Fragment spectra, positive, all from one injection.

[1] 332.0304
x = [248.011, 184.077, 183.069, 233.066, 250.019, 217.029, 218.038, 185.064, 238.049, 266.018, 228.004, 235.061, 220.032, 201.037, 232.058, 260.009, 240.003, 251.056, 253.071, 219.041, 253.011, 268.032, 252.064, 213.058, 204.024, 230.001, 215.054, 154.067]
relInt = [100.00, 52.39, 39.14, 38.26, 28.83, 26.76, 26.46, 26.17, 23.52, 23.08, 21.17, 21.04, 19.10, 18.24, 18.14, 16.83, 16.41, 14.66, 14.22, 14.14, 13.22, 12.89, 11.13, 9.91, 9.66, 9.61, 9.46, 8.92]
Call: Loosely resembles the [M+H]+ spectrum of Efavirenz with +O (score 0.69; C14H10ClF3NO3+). Candidate ion formulas, none certain: C12H15ClN3O2S2+ (score 0.10, explains 95%). Losses from the precursor: HPO3 to 252.064. Elutes at 335 s.

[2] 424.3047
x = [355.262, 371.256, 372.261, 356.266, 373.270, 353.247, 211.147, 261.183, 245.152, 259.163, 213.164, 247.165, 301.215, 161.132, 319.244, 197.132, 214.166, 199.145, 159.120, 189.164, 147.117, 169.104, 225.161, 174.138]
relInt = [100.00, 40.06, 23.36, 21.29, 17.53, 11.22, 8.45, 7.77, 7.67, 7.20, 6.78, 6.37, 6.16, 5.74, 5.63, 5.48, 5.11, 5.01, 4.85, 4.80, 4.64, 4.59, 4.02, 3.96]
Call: Composition C24H42NO5+; not identified further. This scan alone may not settle the call. Elutes at 310 s.

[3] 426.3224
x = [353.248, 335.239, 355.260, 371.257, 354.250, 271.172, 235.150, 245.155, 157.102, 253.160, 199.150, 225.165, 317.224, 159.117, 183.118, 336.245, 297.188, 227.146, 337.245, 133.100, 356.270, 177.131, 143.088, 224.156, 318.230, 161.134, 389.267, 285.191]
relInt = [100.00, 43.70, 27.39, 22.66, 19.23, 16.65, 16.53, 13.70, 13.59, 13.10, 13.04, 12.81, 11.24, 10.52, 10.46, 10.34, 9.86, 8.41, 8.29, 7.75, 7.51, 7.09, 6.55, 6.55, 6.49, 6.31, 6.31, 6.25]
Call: Composition C24H44NO5+; not identified further. Some main peaks are unassigned, so the spectrum may be mixed. Elutes at 291 s.

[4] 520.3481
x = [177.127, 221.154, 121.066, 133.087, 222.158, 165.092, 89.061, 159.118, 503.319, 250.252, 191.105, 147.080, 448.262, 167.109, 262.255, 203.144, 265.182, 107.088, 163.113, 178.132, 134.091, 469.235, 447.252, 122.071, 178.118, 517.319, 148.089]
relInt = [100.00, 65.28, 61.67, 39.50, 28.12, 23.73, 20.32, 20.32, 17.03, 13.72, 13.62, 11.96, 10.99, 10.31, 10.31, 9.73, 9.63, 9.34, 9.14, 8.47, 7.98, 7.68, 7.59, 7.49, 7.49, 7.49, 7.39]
ion = ["C12H17O+", "C14H21O2+", "C8H9O+", "", "", "C10H13O2+", "C4H9O2+", "C12H15+", "", "", "", "C10H11O+", "", "C10H15O2+", "C18H32N+", "C14H19O+", "C16H25O3+", "", "C11H15O+", "", "", "", "", "", "", "", ""]
Call: Ion C26H50NO9+, likely [M+NH4]+ of C26H46O9; structure open. Estimated probability 0.90. Elutes at 333 s.
Chance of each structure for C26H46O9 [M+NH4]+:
  CC(C)(C)c1ccc(OCCOCCOCCOCCOCCOCCOCCOCCO)cc1 (in silico) 0.13
  not listed 0.87

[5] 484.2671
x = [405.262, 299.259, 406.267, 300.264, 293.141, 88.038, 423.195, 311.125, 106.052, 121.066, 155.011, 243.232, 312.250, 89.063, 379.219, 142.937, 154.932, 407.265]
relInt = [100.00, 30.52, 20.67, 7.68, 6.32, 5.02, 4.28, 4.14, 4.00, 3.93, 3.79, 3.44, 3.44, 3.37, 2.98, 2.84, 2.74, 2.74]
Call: Composition C21H43NO9P+; not identified further. This scan alone may not settle the call. Elutes at 364 s.

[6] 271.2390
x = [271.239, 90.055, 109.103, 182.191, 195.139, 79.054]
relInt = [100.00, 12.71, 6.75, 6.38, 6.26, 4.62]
ion = ["precursor", "C3H8NO2+", "C8H13+", "C12H24N+ (C3H7NO2 lost)", "", "C6H7+"]
Call: Tentative composition C15H31N2O2+. This scan alone may not settle the call. Estimated probability 0.72. Elutes at 297 s.

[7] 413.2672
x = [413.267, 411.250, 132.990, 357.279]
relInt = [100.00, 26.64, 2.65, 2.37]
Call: Tentative composition C24H38NaO4+. Elutes at 340 s.

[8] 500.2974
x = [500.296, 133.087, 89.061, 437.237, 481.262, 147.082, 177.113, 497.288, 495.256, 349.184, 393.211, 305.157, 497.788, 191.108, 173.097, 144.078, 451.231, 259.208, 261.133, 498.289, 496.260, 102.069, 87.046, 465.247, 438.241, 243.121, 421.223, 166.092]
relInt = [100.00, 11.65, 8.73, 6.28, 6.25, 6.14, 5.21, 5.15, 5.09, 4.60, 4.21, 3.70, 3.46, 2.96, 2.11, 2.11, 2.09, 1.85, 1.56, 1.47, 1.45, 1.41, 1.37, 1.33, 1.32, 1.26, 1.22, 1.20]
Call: Low-mass fragments fit 89.061 C4H9O2+, 87.046 C4H7O2+. Commonly read as 89.061 (polyethylene glycol unit), though other structures fit. Elutes at 370 s.

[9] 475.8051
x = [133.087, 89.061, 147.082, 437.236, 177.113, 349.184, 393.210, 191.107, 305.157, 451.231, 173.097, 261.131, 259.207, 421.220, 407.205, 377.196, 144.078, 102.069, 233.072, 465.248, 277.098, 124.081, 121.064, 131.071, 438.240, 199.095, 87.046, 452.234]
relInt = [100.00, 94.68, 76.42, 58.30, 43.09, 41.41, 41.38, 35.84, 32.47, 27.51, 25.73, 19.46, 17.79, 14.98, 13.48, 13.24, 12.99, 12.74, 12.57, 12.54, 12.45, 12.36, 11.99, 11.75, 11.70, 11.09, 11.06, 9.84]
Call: Low-mass fragments fit 89.061 C4H9O2+, 87.046 C4H7O2+. Commonly read as 89.061 (polyethylene glycol unit), though other structures fit. Elutes at 370 s.

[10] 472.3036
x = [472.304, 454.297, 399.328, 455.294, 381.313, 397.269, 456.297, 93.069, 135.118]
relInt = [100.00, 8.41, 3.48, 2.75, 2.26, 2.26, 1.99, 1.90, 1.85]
ion = ["precursor", "C26H41NNaO4+ (H2O lost)", "", "", "C25H42NaO+ (CHNO4 lost)", "", "", "", "C10H15+"]
Call: Ion C26H43NNaO5+, likely [M+Na]+ of C26H43NO5; structure open. Class: Steroids and steroid derivatives. Estimated probability 0.82. Elutes at 319 s.
Chance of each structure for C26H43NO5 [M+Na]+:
  glycodeoxycholic acid, CC(CCC(=O)NCC(=O)O)C1CCC2C3CCC4CC(O)CCC4(C)C3CC(O)C12C 0.29
  Glycoursodeoxycholic acid, CC(CCC(=O)NCC(=O)O)C1CCC2C3C(O)CC4CC(O)CCC4(C)C3CCC12C 0.03
  not listed 0.68

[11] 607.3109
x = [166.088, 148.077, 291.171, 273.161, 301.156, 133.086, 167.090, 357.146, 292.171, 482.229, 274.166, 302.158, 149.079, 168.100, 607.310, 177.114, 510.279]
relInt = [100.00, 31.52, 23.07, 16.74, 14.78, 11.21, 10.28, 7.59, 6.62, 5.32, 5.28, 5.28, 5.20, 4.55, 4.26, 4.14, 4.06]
ion = ["C9H12NO2+", "C9H10NO+", "", "C16H21N2O2+", "C17H21N2O3+", "", "", "", "C20H22NO+", "C26H32N3O6+", "", "", "", "C4H14N3O4+", "precursor", "", "C32H36N3O3+ (CH7NO4 lost)"]
Call: Ion C33H43N4O7+, likely [M+H]+ of C33H42N4O7; structure open. Estimated probability 0.71. Elutes at 286 s.

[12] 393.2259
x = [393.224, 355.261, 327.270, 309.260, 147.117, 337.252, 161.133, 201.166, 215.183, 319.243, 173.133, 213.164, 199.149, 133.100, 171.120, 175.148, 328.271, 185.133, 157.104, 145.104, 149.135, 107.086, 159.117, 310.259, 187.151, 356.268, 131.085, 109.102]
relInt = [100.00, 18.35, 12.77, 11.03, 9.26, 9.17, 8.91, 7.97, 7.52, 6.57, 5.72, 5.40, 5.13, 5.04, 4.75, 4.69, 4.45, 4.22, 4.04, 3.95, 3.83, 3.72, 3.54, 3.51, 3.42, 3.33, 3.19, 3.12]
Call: Losses from the precursor: C6H12O6 to 213.164. Low-mass fragments fit 149.135 C11H17+. Elutes at 327 s.

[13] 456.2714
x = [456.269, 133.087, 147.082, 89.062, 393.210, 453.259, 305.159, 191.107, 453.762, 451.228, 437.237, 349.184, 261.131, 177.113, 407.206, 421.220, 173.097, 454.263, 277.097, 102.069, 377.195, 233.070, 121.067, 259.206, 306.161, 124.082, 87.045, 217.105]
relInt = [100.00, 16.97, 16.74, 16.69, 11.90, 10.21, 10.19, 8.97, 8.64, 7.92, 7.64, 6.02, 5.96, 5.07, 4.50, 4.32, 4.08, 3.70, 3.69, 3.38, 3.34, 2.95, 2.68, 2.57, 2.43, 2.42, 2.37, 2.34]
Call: Low-mass fragments fit 89.062 C4H9O2+, 87.045 C4H7O2+. Commonly read as 89.062 (polyethylene glycol unit), though other structures fit. Elutes at 370 s.

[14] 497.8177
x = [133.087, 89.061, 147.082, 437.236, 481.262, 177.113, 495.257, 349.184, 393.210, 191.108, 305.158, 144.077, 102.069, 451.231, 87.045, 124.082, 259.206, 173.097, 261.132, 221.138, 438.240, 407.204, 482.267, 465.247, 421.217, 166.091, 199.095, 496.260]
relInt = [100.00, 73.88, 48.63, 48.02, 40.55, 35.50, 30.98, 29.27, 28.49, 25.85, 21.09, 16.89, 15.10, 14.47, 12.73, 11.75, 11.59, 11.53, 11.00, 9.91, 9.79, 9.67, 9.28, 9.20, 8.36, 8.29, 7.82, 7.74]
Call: Low-mass fragments fit 89.061 C4H9O2+, 87.045 C4H7O2+. Commonly read as 89.061 (polyethylene glycol unit), though other structures fit. Elutes at 371 s.

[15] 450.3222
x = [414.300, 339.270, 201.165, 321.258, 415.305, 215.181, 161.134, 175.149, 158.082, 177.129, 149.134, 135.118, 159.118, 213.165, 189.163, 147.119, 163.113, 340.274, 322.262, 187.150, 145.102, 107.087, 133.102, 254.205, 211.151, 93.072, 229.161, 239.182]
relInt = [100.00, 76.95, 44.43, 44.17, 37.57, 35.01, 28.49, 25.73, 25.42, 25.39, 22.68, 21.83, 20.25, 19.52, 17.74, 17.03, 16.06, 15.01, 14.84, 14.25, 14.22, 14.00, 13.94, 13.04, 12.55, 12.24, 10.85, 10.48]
ion = ["C26H40NO3+ (2 H2O lost)", "C24H35O+", "C15H21+", "C24H33+", "", "C16H23+", "C12H17+", "C13H19+", "C7H12NO3+ from *C(C)CCC(=O)NCC(=O)O", "C12H17O+", "C11H17+", "C10H15+", "C12H15+", "C16H21+", "", "C11H15+", "C11H15O+", "", "", "C14H19+", "C11H13+", "C8H11+", "", "", "C16H19+", "", "C16H21O+", "C18H23+"]
Call: Likely Glycoursodeoxycholic acid, CC(CCC(=O)NCC(=O)O)C1CCC2C3C(O)CC4CC(O)CCC4(C)C3CCC12C (C26H43NO5, [M+H]+). Class: Steroids and steroid derivatives. Estimated probability 0.83. Elutes at 319 s.
Chance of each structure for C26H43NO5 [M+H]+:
  Glycoursodeoxycholic acid, CC(CCC(=O)NCC(=O)O)C1CCC2C3C(O)CC4CC(O)CCC4(C)C3CCC12C 0.83
  glycodeoxycholic acid, CC(CCC(=O)NCC(=O)O)C1CCC2C3CCC4CC(O)CCC4(C)C3CC(O)C12C 0.03
  not listed 0.14

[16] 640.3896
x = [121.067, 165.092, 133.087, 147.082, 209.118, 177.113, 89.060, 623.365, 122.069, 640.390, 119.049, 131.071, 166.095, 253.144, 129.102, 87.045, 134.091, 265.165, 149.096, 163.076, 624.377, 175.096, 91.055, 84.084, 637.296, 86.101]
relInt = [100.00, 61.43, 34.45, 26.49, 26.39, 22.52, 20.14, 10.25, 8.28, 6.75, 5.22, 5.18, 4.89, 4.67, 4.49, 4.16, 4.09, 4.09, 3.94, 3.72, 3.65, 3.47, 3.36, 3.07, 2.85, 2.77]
ion = ["C8H9O+ from *CCOc1ccccc1", "C10H13O2+ from *CCOCCOc1ccccc1", "", "C10H11O+", "C12H17O3+ from *CCOCCOCCOc1ccccc1", "C8H17O4+ from *CCOCCOCCOCCO", "C4H9O2+ from *CCOCCO", "C30H55O13+ (NH3 lost)", "", "precursor", "C8H7O+", "C6H11O3+", "", "C14H21O4+ from *CCOCCOCCOCCOc1ccccc1", "", "C4H7O2+", "", "C12H25O6+ from *CCOCCOCCOCCOCCOCCO", "", "", "", "", "", "", "", ""]
Call: Likely OCCOCCOCCOCCOCCOCCOCCOCCOCCOCCOCCOCCOc1ccccc1 (C30H54O13, [M+NH4]+). Class: Phenol ethers. Estimated probability 0.73. Elutes at 277 s.
Chance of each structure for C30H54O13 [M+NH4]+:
  OCCOCCOCCOCCOCCOCCOCCOCCOCCOCCOCCOCCOc1ccccc1 0.73
  not listed 0.27

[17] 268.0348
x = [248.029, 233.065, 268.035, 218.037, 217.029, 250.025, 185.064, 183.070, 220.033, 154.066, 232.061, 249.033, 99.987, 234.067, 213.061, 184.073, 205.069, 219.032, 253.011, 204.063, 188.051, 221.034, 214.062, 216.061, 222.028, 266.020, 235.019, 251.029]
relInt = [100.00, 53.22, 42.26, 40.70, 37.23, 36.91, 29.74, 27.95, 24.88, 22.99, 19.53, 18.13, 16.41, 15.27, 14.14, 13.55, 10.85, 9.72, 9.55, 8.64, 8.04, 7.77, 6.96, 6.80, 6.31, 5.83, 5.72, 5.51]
ion = ["C13H8ClFNO+ (HF lost)", "", "precursor", "C12H9ClNO+ (CF2 lost)", "", "C13H7ClF2N+ (H2O lost)", "", "", "", "", "C13H8F2NO+ (HCl lost)", "", "", "", "", "", "", "", "", "C12H8F2N+ (CHClO lost)", "C11H7FNO+ (C2H2ClF lost)", "", "", "", "", "", "", ""]
Call: Tentative composition C13H9ClF2NO+. Estimated probability 0.90. Elutes at 338 s.

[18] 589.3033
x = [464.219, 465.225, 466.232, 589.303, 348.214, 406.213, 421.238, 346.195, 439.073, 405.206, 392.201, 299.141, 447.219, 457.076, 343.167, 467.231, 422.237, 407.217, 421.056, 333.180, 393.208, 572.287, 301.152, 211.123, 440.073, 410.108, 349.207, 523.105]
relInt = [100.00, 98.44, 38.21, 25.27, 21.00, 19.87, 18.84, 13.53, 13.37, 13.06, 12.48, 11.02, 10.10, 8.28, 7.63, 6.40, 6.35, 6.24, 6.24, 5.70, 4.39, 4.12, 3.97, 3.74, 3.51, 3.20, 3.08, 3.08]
ion = ["C26H30N3O5+", "", "", "precursor", "C15H30N3O6+", "", "", "C22H24N3O+", "", "", "", "C17H19N2O3+", "C28H31O5+", "", "C19H23N2O4+", "", "C26H32NO4+", "", "", "C13H25N4O6+", "", "", "", "", "", "", "", ""]
Call: Ion C33H41N4O6+, likely [M+H]+ of C33H40N4O6; structure open. Estimated probability 0.86. Elutes at 279 s.
Chance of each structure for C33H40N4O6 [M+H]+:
  CC=C1C(=CC2=NC(=Cc3[nH]c(CC4NC(=O)C(CC)=C4C)c(C)c3CCC(=O)O)C(CCC(=O)O)=C2C)NC(=O)C1C (in silico) 0.13
  not listed 0.87

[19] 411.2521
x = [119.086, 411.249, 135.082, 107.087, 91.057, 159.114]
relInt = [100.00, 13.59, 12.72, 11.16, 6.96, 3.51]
ion = ["C9H11+", "precursor", "C9H11O+", "C8H11+", "", ""]
Call: Tentative composition C24H36NaO4+. This scan alone may not settle the call. Estimated probability 0.88. Elutes at 344 s.

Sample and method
Species: Homo sapiens
Mass spectrometer: maXis
Preparation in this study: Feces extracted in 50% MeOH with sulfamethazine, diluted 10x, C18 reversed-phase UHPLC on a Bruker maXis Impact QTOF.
This injection: extract: 50% methanol; clinical group: HIV infection with opioid and methamphetamine addiction; material: feces; treatment: with buffer; method: C18 RP-UHPLC, Bruker maXis Impact
Title: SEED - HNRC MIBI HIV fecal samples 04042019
